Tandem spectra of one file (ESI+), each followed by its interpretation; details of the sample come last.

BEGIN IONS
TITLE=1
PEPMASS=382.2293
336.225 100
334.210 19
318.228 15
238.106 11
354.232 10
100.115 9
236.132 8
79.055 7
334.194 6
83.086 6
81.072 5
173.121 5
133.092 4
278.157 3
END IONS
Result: Precursor loses CH2O2 to 336.225. Low-mass fragments fit 83.086 C6H11+, 79.055 C6H7+. RT = 7.4 min

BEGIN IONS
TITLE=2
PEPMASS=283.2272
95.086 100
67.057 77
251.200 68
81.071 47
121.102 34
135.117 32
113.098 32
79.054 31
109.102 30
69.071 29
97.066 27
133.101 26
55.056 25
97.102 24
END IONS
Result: Ion C17H31O3+, likely [M+H]+ of C17H30O3; structure open. Estimated probability 0.87. RT = 7.4 min.
Annotated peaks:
- 251.200 = C16H27O2+
- 135.117 = C10H15+
- 133.101 = C10H13+
- 121.102 = C9H13+
- 109.102 = C8H13+
- 97.102 = C7H13+
- 97.066 = C6H9O+
- 95.086 = C7H11+
- 81.071 = C6H9+
- 79.054 = C6H7+
- 69.071 = C5H9+

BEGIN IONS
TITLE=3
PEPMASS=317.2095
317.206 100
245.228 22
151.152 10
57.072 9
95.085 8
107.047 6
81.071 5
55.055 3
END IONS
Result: Low-mass fragments fit 81.071 C6H9+, 55.055 C4H7+. RT = 7.3 min

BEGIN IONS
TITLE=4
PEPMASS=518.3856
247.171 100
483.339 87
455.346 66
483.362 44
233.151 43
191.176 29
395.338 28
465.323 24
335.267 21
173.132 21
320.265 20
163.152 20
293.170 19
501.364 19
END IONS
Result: Best ion formula, uncertain: C31H52NO5+. RT = 7.4 min

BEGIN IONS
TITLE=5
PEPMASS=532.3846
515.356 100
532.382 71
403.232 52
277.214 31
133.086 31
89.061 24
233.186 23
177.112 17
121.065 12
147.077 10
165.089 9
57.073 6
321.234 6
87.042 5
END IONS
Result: [M+NH4]+ of C28H50O8, probably CC(C)(C)CC(C)(C)c1ccc(OCCOCCOCCOCCOCCOCCOCCO)cc1. Estimated probability 0.77. RT = 7.2 min.
Chance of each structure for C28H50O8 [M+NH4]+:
- CC(C)(C)CC(C)(C)c1ccc(OCCOCCOCCOCCOCCOCCOCCO)cc1, p=77%
- something else, p=23%
Annotated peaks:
- 532.382 = C28H54NO8+ precursor
- 515.356 = C28H51O8+
- 403.232 = C20H35O8+ (piece *c1ccc(OCCOCCOCCOCCOCCOCCOCCO)cc1)
- 121.065 = C8H9O+

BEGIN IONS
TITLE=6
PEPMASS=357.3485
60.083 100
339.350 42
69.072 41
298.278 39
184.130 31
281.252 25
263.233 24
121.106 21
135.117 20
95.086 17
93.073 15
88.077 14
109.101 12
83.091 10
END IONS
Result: Best ion formula, uncertain: C21H45N2O2+. A better scan would help confirm this. RT = 7.4 min

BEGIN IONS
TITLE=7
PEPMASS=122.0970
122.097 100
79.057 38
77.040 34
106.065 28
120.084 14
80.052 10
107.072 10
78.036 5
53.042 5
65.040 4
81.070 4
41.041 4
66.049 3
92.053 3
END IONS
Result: The ion is C8H12N+. A better scan would help confirm this. RT = 7.2 min

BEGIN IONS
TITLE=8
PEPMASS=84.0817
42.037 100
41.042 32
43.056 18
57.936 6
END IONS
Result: Best ion formula, uncertain: C5H10N+. May be an in-source fragment. Some main peaks are unassigned, so the spectrum may be mixed. RT = 7.3 min

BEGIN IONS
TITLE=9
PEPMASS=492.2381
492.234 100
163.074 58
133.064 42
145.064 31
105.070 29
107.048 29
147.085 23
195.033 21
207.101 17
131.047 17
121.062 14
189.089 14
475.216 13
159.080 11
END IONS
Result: The ion is C29H34NO6+. A better scan would help confirm this. RT = 7.3 min

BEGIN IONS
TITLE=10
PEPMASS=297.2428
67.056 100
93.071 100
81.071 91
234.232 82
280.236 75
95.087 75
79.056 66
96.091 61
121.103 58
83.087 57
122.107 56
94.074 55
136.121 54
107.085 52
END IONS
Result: The ion is C18H33O3+. Some main peaks are unassigned, so the spectrum may be mixed. RT = 7.3 min

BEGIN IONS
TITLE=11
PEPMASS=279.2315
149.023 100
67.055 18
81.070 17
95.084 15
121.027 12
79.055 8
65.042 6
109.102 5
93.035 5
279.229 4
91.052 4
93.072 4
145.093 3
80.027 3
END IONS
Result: The ion is C18H31O2+. Some main peaks are unassigned, so the spectrum may be mixed. RT = 7.2 min

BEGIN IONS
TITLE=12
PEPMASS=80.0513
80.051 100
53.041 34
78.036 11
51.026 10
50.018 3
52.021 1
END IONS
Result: The ion is C5H6N+. RT = 7.2 min

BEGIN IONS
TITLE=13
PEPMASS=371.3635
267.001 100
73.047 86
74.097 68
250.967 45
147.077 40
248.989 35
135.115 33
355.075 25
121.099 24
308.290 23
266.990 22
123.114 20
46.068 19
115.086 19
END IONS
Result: Reads as siloxane background ion. Estimated probability 0.95. RT = 7.4 min

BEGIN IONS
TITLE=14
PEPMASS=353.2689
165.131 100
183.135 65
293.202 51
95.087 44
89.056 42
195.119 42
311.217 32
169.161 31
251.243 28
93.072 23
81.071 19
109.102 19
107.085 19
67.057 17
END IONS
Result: The ion is C21H37O4+. A better scan would help confirm this. Some main peaks are unassigned, so the spectrum may be mixed. RT = 7.2 min

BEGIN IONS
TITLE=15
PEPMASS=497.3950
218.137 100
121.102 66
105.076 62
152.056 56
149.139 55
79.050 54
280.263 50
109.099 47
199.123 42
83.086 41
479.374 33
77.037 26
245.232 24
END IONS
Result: Best ion formula, uncertain: C28H53N2O5+. Estimated probability 0.63. RT = 7.3 min.
Annotated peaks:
- 280.263 = C18H34NO+
- 218.137 = C10H20NO4+
- 199.123 = C13H15N2+
- 152.056 = C4H10NO5+
- 121.102 = C9H13+
- 83.086 = C6H11+

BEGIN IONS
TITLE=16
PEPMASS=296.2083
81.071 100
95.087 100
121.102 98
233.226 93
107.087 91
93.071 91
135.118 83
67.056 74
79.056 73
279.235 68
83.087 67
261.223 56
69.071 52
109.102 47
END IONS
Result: Ranked ion formulas (unconfirmed): C13H30NO6+ (score 0.20, explains 75%). Low-mass fragments fit 135.118 C10H15+, 121.102 C9H13+, 109.102 C8H13+, 107.087 C8H11+, 95.087 C7H11+, 93.071 C7H9+, 83.087 C6H11+, 81.071 C6H9+, 69.071 C5H9+, 67.056 C5H7+. RT = 7.3 min

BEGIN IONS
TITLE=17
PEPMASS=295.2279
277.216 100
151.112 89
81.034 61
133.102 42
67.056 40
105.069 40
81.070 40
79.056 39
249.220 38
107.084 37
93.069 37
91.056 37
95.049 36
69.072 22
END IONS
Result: The ion is C18H31O3+. A better scan would help confirm this. Estimated probability 0.98. RT = 7.3 min.
Annotated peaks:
- 277.216 = C18H29O2+
- 151.112 = C10H15O+
- 133.102 = C10H13+
- 105.069 = C8H9+
- 95.049 = C6H7O+
- 93.069 = C7H9+
- 81.070 = C6H9+
- 81.034 = C5H5O+
- 79.056 = C6H7+

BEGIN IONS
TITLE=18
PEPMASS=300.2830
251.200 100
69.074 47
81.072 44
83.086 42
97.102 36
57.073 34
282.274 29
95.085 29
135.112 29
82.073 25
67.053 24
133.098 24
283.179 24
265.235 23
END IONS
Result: Precursor loses H2O to 282.274. Low-mass fragments fit 97.102 C7H13+, 83.086 C6H11+, 81.072 C6H9+. RT = 7.4 min

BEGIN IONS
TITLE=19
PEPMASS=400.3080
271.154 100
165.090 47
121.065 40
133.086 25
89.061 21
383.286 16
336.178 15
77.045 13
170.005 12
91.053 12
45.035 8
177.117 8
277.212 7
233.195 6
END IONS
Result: [M+NH4]+ of C22H38O5; best candidate, uncertain: Triton X-45(n=4), CC(C)(C)CC(C)(C)c1ccc(OCCOCCOCCOCCO)cc1. Likely class: Benzene and substituted derivatives. A better scan would help confirm this. Estimated probability 0.52. RT = 7.3 min.
Chance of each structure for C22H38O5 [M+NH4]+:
- Triton X-45(n=4), CC(C)(C)CC(C)(C)c1ccc(OCCOCCOCCOCCO)cc1, p=52%
- something else, p=48%
Annotated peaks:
- 271.154 = C14H23O5+
- 121.065 = C8H9O+
- 45.035 = C2H5O+

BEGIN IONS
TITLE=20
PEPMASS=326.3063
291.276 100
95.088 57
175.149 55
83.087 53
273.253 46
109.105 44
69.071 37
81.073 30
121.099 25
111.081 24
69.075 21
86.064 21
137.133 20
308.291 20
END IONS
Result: Best ion formula, uncertain: C20H40NO2+. Some main peaks are unassigned, so the spectrum may be mixed. RT = 7.4 min

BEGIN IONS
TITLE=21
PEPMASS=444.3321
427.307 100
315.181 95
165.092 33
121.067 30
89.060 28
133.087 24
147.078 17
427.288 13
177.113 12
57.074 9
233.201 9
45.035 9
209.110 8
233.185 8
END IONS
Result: [M+NH4]+ of C24H42O6, probably CC(C)(C)CC(C)(C)c1ccc(OCCOCCOCCOCCOCCO)cc1. Likely class: Benzene and substituted derivatives. Estimated probability 0.72. RT = 7.3 min.
Chance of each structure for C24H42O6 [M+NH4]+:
- CC(C)(C)CC(C)(C)c1ccc(OCCOCCOCCOCCOCCO)cc1, p=72%
- CCCCCC(C)(C)c1ccc(OCCOCCOCCOCCOCCO)cc1, p=5%
- something else, p=23%
Annotated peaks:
- 427.307 = C24H43O6+
- 315.181 = C16H27O6+ (piece *c1ccc(OCCOCCOCCOCCOCCO)cc1)
- 165.092 = C10H13O2+
- 45.035 = C2H5O+

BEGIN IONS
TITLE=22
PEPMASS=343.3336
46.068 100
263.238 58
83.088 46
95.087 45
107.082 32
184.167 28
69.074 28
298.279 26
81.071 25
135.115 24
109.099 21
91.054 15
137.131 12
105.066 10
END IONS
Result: Best ion formula, uncertain: C20H43N2O2+. Another ion of the same compound would help confirm this. Some main peaks are unassigned, so the spectrum may be mixed. RT = 7.4 min

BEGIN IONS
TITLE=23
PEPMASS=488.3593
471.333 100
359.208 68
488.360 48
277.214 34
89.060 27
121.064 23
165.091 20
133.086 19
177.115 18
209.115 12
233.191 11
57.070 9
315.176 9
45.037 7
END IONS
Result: [M+NH4]+ of C26H46O7, probably CC(C)(C)CC(C)(C)c1ccc(OCCOCCOCCOCCOCCOCCO)cc1. Likely class: Benzene and substituted derivatives. Estimated probability 0.77. RT = 7.2 min.
Chance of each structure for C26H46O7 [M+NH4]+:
- CC(C)(C)CC(C)(C)c1ccc(OCCOCCOCCOCCOCCOCCO)cc1, p=77%
- something else, p=23%
Annotated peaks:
- 488.360 = C26H50NO7+ precursor
- 471.333 = C26H47O7+
- 359.208 = C18H31O7+ (piece *c1ccc(OCCOCCOCCOCCOCCOCCO)cc1)
- 233.191 = C16H25O+ (piece *CCOc1ccc(C(C)(C)CC(C)(C)C)cc1)
- 165.091 = C10H13O2+
- 57.070 = C4H9+ (piece *C(C)(C)C)

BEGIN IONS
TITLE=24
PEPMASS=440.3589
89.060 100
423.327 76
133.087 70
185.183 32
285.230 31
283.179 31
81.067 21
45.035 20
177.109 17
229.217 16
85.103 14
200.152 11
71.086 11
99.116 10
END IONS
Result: Low-mass fragments fit 99.116 C7H15+, 89.060 C4H9O2+, 71.086 C5H11+, 45.035 C2H5O+. RT = 7.2 min

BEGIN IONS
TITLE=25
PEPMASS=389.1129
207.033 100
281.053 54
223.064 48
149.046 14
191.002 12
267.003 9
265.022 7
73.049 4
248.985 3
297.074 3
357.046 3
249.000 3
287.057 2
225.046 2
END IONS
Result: Reads as siloxane background ion. Estimated probability 0.95. RT = 7.4 min

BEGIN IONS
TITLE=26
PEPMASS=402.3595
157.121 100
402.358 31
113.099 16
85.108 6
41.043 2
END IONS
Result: Ranked ion formulas (unconfirmed): C23H48NO4+ (score 0.53, explains 54%). RT = 7.4 min

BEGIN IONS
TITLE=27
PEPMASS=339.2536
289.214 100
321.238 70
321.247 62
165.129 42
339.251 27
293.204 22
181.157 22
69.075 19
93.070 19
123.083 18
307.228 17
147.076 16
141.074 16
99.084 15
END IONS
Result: Ion C20H35O4+, likely [M+H]+ of C20H34O4; structure open. RT = 7.2 min

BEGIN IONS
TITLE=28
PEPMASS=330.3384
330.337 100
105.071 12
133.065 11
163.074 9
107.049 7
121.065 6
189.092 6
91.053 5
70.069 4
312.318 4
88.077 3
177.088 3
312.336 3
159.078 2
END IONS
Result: Best ion formula, uncertain: C20H44NO2+. RT = 7.3 min

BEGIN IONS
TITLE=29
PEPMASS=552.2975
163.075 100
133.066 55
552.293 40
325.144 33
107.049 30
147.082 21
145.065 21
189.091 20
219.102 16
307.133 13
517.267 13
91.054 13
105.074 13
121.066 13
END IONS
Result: Best ion formula, uncertain: C32H42NO7+. Estimated probability 0.80. RT = 7.2 min.
Annotated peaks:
- 552.293 = C32H42NO7+ precursor
- 325.144 = C20H21O4+
- 307.133 = C20H19O3+
- 219.102 = C13H15O3+
- 189.091 = C12H13O2+
- 163.075 = C10H11O2+
- 147.082 = C10H11O+
- 145.065 = C10H9O+
- 133.066 = C9H9O+
- 121.066 = C8H9O+
- 107.049 = C7H7O+
- 91.054 = C7H7+

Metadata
Source given for the study: unidentified soil organisms
Mass spectrometer: TripleTOF 5600
Method: positive mode, TripleTOF 5600
Material: soil
Title: Nitrogen deposition soil samples
